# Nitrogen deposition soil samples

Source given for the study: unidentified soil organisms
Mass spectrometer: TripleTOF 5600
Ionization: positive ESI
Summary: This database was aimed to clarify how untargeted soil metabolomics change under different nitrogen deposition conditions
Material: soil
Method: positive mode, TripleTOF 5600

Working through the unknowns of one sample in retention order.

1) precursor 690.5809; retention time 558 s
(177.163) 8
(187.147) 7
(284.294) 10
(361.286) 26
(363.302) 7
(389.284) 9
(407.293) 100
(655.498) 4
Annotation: Ion formula probably C44H77NNaO3+. Another ion of the same compound would help confirm this. Estimated probability 0.75.
Assigned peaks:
- 177.163 C13H21+
- 284.294 C18H38NO+
- 389.284 C26H38NaO+
- 407.293 C26H40NaO2+

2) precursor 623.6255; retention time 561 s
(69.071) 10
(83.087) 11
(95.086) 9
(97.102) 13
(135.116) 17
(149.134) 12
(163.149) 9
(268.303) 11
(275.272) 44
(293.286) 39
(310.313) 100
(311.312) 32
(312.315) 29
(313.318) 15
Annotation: Low-mass fragments fit 163.149 C12H19+, 149.134 C11H17+, 97.102 C7H13+, 95.086 C7H11+, 83.087 C6H11+, 69.071 C5H9+.

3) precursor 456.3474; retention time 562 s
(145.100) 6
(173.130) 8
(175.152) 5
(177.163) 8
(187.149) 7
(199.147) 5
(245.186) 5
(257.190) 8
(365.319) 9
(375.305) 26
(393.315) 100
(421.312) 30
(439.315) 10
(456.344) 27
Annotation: Ion formula probably C29H46NO3+. Estimated probability 0.83.
Assigned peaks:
- 145.100 C11H13+
- 177.163 C13H21+
- 187.149 C14H19+
- 199.147 C15H19+
- 257.190 C18H25O+
- 365.319 C27H41+
- 375.305 C28H39+
- 393.315 C28H41O+
- 421.312 C29H41O2+
- 456.344 precursor

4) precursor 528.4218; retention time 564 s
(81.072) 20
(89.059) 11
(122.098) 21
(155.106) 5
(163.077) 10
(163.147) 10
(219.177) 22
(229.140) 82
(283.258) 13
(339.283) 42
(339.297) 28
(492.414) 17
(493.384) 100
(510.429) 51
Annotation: Ion formula probably C30H58NO6+. This scan alone may not settle the call.

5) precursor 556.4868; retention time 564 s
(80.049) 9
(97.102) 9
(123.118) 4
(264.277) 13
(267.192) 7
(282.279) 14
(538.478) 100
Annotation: Mass differences fit H2O to 538.478. Low-mass fragments fit 97.102 C7H13+, 80.049 C5H6N+.

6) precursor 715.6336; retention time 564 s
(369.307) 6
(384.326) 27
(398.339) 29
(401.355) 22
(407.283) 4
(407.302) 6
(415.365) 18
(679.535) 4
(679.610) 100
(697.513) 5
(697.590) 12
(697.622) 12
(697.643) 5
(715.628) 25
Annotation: Mass differences fit H2O to 697.622, 2 H2O to 679.610.

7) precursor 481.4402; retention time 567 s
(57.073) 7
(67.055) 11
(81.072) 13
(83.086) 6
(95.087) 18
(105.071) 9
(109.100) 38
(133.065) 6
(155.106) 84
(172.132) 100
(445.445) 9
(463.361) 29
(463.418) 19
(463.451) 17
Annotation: Low-mass fragments fit 105.071 C8H9+, 83.086 C6H11+, 67.055 C5H7+.

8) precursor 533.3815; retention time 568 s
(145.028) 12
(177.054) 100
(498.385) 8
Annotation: C32H53O6+; most likely C32H52O6 as [M+H]+. No structure assigned. Estimated probability 0.82.
Chance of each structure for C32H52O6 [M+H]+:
- COc1cc(C=CC(=O)OCCCCCCCCCCCCCCCCCCCCCC(=O)O)ccc1O (0.47)
- other (0.53)
Assigned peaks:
- 145.028 C9H5O2+
- 177.054 C10H9O3+

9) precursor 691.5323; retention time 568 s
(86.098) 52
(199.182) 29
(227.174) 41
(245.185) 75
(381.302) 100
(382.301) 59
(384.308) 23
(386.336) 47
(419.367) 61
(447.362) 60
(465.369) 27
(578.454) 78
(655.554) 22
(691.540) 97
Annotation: Mass differences fit HCl to 655.554. Low-mass fragments fit 86.098 C5H12N+. Commonly read as 86.098 (leucine or isoleucine immonium), though other structures fit.

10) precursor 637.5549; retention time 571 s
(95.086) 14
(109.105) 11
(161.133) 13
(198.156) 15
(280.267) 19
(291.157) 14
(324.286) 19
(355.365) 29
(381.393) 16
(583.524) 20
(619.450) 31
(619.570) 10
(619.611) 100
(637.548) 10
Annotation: Mass differences fit 3 H2O to 583.524. Low-mass fragments fit 161.133 C12H17+, 95.086 C7H11+.

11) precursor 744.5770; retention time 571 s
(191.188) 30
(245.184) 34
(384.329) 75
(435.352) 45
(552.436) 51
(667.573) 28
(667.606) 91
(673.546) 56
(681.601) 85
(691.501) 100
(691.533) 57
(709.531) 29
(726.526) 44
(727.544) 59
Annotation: No annotation.

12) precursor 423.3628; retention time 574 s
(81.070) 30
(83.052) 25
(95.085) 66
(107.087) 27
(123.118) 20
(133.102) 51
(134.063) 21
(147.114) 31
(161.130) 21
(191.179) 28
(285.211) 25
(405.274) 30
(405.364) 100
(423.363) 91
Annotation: Ion formula probably C30H47O+. This scan alone may not settle the call.

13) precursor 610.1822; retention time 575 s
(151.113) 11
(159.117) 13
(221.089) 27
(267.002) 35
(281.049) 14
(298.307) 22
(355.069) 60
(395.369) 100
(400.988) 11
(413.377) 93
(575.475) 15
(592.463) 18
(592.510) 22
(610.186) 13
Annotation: Low-mass fragments fit 159.117 C12H15+.

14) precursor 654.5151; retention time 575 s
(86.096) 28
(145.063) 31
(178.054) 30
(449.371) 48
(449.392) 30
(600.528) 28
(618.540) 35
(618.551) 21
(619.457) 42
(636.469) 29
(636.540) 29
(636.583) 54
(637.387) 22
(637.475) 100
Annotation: Mass differences fit HCl to 618.540. Low-mass fragments fit 86.096 C5H12N+. Commonly read as 86.096 (leucine or isoleucine immonium), though other structures fit.

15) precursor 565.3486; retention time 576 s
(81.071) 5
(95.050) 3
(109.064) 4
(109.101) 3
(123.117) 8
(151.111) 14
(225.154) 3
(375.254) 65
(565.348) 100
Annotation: C33H50NaO6+; most likely C33H50O6 as [M+Na]+. No structure assigned. Another ion of the same compound would help confirm this. Estimated probability 0.83.
Assigned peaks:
- 81.071 C6H9+
- 95.050 C6H7O+
- 109.064 C7H9O+
- 109.101 C8H13+
- 123.117 C9H15+
- 151.111 C10H15O+
- 565.348 precursor
